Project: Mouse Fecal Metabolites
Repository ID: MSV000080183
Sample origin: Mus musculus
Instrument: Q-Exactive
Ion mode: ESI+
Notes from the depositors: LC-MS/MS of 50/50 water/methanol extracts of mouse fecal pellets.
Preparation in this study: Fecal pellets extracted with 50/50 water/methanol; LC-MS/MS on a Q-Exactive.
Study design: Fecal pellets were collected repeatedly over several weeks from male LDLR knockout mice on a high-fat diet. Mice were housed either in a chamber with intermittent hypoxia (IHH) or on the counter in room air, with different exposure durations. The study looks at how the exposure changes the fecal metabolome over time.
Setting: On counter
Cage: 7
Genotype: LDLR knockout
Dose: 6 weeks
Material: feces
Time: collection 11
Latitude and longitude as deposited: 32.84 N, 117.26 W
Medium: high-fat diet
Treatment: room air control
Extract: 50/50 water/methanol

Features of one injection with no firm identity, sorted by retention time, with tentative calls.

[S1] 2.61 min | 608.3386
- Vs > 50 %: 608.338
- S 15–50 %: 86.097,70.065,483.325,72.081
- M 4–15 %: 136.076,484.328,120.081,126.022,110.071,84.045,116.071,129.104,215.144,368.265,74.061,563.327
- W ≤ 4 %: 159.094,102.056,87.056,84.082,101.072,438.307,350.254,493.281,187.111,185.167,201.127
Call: Small ions: 120.081 C8H10N+, 116.071 C5H10NO2+, 102.056 C4H8NO2+, 101.072 C4H9N2O+, 87.056 C3H7N2O+, 86.097 C5H12N+, 84.082 C5H10N+, 84.045 C4H6NO+, 74.061 C3H8NO+, 72.081 C4H10N+, 70.065 C4H8N+. Possible markers: 120.081 (phenylalanine immonium), 86.097 (leucine or isoleucine immonium), 84.045 (glutamate or glutamine fragment). No confident formula. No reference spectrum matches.

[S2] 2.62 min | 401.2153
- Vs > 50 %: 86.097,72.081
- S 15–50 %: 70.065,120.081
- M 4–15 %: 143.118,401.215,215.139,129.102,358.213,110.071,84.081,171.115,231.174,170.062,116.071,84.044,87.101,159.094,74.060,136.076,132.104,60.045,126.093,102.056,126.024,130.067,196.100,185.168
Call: Ion C21H29N4O4+, likely [M+H]+ of C21H28N4O4; structure open. A better scan would help confirm this.
Peaks:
- 401.215 = precursor
- 358.213 = C20H28N3O3+ (loss of HNCO)
- 231.174 = C16H23O+
- 215.139 = C10H19N2O3+
- 143.118 = C7H15N2O+
- 136.076 = C8H10NO+
- 129.102 = C6H13N2O+
- 120.081 = C8H10N+
- 116.071 = C5H10NO2+
- 110.071 = C5H8N3+
- 102.056 = C4H8NO2+
- 86.097 = C5H12N+
- 84.081 = C5H10N+
- 84.044 = C4H6NO+
- 74.060 = C3H8NO+
- 72.081 = C4H10N+
- 70.065 = C4H8N+
- 60.045 = C2H6NO+
Structure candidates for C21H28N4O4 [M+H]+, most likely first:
- CC(C)C(NC(=O)C1CCCN1C(=O)C(N)Cc1c[nH]c2ccccc12)C(=O)O (0.31)
- something else (0.69)

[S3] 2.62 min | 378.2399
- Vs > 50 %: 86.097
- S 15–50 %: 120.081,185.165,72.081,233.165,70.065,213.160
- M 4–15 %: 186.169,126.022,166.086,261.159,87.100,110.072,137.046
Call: Tentatively Val-Ile-Phe, CCC(C)C(NC(=O)C(N)C(C)C)C(=O)NC(Cc1ccccc1)C(=O)O or a related isomer (C20H31N3O4, [M+H]+). Class: Polypeptides.
Peaks:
- 261.159 = C15H21N2O2+
- 233.165 = C14H21N2O+
- 213.160 = C11H21N2O2+
- 185.165 = C10H21N2O+
- 166.086 = C9H12NO2+
- 120.081 = C8H10N+
- 110.072 = C5H8N3+
- 86.097 = C5H12N+
- 72.081 = C4H10N+
- 70.065 = C4H8N+
Structure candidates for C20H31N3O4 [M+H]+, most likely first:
- Val-Leu-Phe, CC(C)CC(NC(=O)C(N)C(C)C)C(=O)NC(Cc1ccccc1)C(=O)O (0.19)
- Val-Ile-Phe, CCC(C)C(NC(=O)C(N)C(C)C)C(=O)NC(Cc1ccccc1)C(=O)O (0.08)
- something else (0.73)

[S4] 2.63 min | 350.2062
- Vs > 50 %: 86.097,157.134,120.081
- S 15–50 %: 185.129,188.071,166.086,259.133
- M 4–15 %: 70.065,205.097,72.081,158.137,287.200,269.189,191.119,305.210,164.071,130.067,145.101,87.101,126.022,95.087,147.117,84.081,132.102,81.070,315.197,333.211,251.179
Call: Ion C18H28N3O4+, likely [M+H]+ of C18H27N3O4; structure open. Class: Polypeptides.
Peaks:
- 259.133 = C16H19O3+ (loss of C2H9N3O)
- 205.097 = C11H13N2O2+
- 191.119 = C11H15N2O+
- 188.071 = C11H10NO2+
- 185.129 = C9H17N2O2+
- 166.086 = C9H12NO2+
- 164.071 = C9H10NO2+
- 157.134 = C8H17N2O+
- 147.117 = C11H15+
- 145.101 = C11H13+
- 132.102 = C6H14NO2+
- 120.081 = C8H10N+
- 95.087 = C7H11+
- 86.097 = C5H12N+
- 84.081 = C5H10N+
- 81.070 = C6H9+
- 72.081 = C4H10N+
- 70.065 = C4H8N+
Structure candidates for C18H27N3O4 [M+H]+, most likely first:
- Ala-Ile-Phe, CCC(C)C(NC(=O)C(C)N)C(=O)NC(Cc1ccccc1)C(=O)O (0.08)
- Leu-Ala-Phe, CC(C)CC(N)C(=O)NC(C)C(=O)NC(Cc1ccccc1)C(=O)O (0.05)
- something else (0.87)

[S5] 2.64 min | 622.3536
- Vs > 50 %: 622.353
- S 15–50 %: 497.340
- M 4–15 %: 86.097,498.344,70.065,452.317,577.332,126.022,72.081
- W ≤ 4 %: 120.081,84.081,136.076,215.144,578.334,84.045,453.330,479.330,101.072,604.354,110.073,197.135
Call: Losses from the precursor: CH3NO to 577.332. Small ions: 120.081 C8H10N+, 86.097 C5H12N+, 84.081 C5H10N+, 84.045 C4H6NO+, 72.081 C4H10N+, 70.065 C4H8N+. Possible markers: 86.097 (leucine or isoleucine immonium), 70.065 (proline immonium). No confident formula. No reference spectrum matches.

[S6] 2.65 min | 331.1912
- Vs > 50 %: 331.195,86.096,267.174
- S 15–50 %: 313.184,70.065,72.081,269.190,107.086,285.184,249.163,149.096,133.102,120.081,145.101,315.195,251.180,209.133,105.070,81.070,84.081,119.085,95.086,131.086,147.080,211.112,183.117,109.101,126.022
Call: Losses from the precursor: CH2O2 + H2O to 267.174. Small ions: 145.101 C11H13+, 133.102 C10H13+, 131.086 C10H11+, 120.081 C8H10N+, 119.085 C9H11+, 109.101 C8H13+, 107.086 C8H11+, 105.070 C8H9+, 95.086 C7H11+, 86.096 C5H12N+, 84.081 C5H10N+, 81.070 C6H9+, 72.081 C4H10N+, 70.065 C4H8N+. Possible markers: 120.081 (phenylalanine immonium), 86.096 (leucine or isoleucine immonium), 84.081 (lysine or pipecolate immonium). No confident formula. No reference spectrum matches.

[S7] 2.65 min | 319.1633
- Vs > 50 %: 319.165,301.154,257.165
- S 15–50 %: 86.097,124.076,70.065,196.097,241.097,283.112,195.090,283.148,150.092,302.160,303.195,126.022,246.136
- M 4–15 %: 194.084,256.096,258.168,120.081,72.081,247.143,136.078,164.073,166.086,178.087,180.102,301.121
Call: Ion C17H23N2O4+, likely [M+H]+ of C17H22N2O4; structure open.
Peaks:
- 319.165 = precursor
- 301.154 = C17H21N2O3+ (loss of H2O)
- 257.165 = C16H21N2O+ (loss of CH2O3)
- 256.096 = C15H14NO3+ (loss of C2H9NO)
- 247.143 = C14H19N2O2+ (loss of C3H4O2)
- 246.136 = C14H18N2O2+•
- 241.097 = C14H13N2O2+ (loss of C3H10O2)
- 196.097 = C10H14NO3+
- 195.090 = C10H13NO3+•
- 180.102 = C10H14NO2+
- 178.087 = C10H12NO2+
- 166.086 = C9H12NO2+
- 150.092 = C9H12NO+
- 124.076 = C7H10NO+
- 120.081 = C8H10N+
- 86.097 = C5H12N+
- 72.081 = C4H10N+
- 70.065 = C4H8N+

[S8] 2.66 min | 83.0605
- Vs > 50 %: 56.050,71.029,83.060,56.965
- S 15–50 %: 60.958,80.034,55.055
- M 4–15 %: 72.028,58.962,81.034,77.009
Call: The ion is C4H7N2+. A better scan would help confirm this. Much of the strong signal is not assigned to this ion.

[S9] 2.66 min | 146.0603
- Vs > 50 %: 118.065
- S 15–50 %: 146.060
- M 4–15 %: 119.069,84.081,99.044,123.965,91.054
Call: The ion is C9H8NO+. Class: Indoles and derivatives. A better scan would help confirm this.
Peaks:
- 146.060 = precursor
- 118.065 = C8H8N+ (loss of CO)
- 91.054 = C7H7+ (loss of C2HNO)

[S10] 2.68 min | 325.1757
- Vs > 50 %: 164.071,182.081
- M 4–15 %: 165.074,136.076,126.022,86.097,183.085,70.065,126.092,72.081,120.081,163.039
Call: Ion formula probably C16H25N2O5+. Another ion of the same compound would help confirm this.
Peaks:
- 182.081 = C9H12NO3+
- 164.071 = C9H10NO2+
- 163.039 = C9H7O3+
- 136.076 = C8H10NO+
- 126.092 = C7H12NO+
- 120.081 = C8H10N+
- 86.097 = C5H12N+
- 72.081 = C4H10N+
- 70.065 = C4H8N+

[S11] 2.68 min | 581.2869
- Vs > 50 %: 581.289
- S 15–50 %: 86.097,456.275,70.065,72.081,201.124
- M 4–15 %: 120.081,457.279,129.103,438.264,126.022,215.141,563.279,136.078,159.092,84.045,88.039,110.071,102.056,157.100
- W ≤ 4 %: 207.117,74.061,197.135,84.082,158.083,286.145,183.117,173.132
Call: Losses from the precursor: H2O to 563.279. Small ions: 159.092 C10H11N2+, 120.081 C8H10N+, 102.056 C4H8NO2+, 88.039 C3H6NO2+, 86.097 C5H12N+, 84.082 C5H10N+, 84.045 C4H6NO+, 74.061 C3H8NO+, 72.081 C4H10N+, 70.065 C4H8N+. Possible markers: 120.081 (phenylalanine immonium), 86.097 (leucine or isoleucine immonium), 70.065 (proline immonium). No confident formula. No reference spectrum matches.

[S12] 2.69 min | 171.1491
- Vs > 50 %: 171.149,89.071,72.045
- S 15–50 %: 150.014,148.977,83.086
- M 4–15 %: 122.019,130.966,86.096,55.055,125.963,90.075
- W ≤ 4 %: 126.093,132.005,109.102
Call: Tentatively 3-Cyclohexyl-1,1-dimethylurea, CN(C)C(=O)NC1CCCCC1 (C9H18N2O, [M+H]+).
Peaks:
- 171.149 = precursor
- 89.071 = C3H9N2O+ (loss of C6H10)
- 86.096 = C5H12N+ (loss of C4H7NO)
- 83.086 = C6H11+ (loss of C3H8N2O)
- 72.045 = C3H6NO+ (loss of C6H13N)
- 55.055 = C4H7+
Structure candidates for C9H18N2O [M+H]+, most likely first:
- 3-Cyclohexyl-1,1-dimethylurea, CN(C)C(=O)NC1CCCCC1 (0.62)
- something else (0.38)

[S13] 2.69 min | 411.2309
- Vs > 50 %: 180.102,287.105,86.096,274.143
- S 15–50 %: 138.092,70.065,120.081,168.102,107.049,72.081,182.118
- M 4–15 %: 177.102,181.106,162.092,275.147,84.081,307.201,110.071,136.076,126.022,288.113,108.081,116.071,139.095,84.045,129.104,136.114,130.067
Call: Ion C24H31N2O4+, likely [M+H]+ of C24H30N2O4; structure open. A better scan would help confirm this.
Peaks:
- 307.201 = C17H27N2O3+
- 274.143 = C16H20NO3+
- 182.118 = C10H16NO2+
- 180.102 = C10H14NO2+
- 177.102 = C10H13N2O+
- 168.102 = C9H14NO2+
- 162.092 = C10H12NO+
- 138.092 = C8H12NO+
- 136.076 = C8H10NO+
- 120.081 = C8H10N+
- 116.071 = C5H10NO2+
- 108.081 = C7H10N+
- 107.049 = C7H7O+
- 86.096 = C5H12N+
- 84.081 = C5H10N+
- 84.045 = C4H6NO+
- 72.081 = C4H10N+
- 70.065 = C4H8N+

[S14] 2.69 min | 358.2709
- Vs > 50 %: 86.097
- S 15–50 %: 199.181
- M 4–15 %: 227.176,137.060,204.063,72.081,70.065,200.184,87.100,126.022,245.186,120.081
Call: Ion C18H36N3O4+, likely [M+H]+ of C18H35N3O4; structure open.
Peaks:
- 245.186 = C12H25N2O3+
- 227.176 = C12H23N2O2+
- 199.181 = C11H23N2O+
- 137.060 = C8H9O2+
- 120.081 = C8H10N+
- 86.097 = C5H12N+
- 72.081 = C4H10N+
- 70.065 = C4H8N+
Structure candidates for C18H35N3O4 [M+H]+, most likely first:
- Leu-leu-leu, CC(C)CC(N)C(=O)NC(CC(C)C)C(=O)NC(CC(C)C)C(=O)O (0.15)
- Ile-Ile-Ile, CCC(C)C(N)C(=O)NC(C(=O)NC(C(=O)O)C(C)CC)C(C)CC (0.04)
- something else (0.81)

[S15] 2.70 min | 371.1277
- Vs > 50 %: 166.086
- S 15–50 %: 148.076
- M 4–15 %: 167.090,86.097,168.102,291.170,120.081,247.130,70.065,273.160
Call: Losses from the precursor: SO3 to 291.170. Small ions: 120.081 C8H10N+, 86.097 C5H12N+, 70.065 C4H8N+. Formula candidates: C16H23N2O6S+ 0.16. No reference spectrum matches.

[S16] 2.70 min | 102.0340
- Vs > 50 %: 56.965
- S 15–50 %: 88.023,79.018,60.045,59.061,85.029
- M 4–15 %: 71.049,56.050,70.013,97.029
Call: No confident formula. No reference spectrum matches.

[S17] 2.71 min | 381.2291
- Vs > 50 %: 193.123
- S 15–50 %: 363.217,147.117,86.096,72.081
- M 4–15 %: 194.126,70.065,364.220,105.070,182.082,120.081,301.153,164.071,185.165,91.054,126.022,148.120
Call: Small ions: 147.117 C11H15+, 120.081 C8H10N+, 105.070 C8H9+, 86.096 C5H12N+, 72.081 C4H10N+, 70.065 C4H8N+. Possible markers: 86.096 (leucine or isoleucine immonium). Formula candidates: C22H29N4O2+ 0.40. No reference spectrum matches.

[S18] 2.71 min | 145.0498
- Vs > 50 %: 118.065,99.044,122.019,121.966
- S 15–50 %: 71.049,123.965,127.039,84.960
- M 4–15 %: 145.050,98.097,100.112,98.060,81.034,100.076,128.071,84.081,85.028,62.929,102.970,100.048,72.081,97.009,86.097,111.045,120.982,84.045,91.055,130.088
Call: The ion is C6H9O4+. Much of the strong signal is not assigned to this ion.

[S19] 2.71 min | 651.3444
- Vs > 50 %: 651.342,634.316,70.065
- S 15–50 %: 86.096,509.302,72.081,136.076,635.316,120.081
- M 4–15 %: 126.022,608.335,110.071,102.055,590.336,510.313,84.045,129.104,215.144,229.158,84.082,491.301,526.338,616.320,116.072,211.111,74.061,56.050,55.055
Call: Losses from the precursor: NH3 to 634.316. Small ions: 120.081 C8H10N+, 102.055 C4H8NO2+, 86.096 C5H12N+, 84.082 C5H10N+, 84.045 C4H6NO+, 74.061 C3H8NO+, 72.081 C4H10N+, 70.065 C4H8N+, 56.050 C3H6N+, 55.055 C4H7+. Possible markers: 120.081 (phenylalanine immonium), 86.096 (leucine or isoleucine immonium), 70.065 (proline immonium). Formula candidates: C28H51N4O13+ 0.35; C40H47N2O6+ 0.13. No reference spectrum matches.
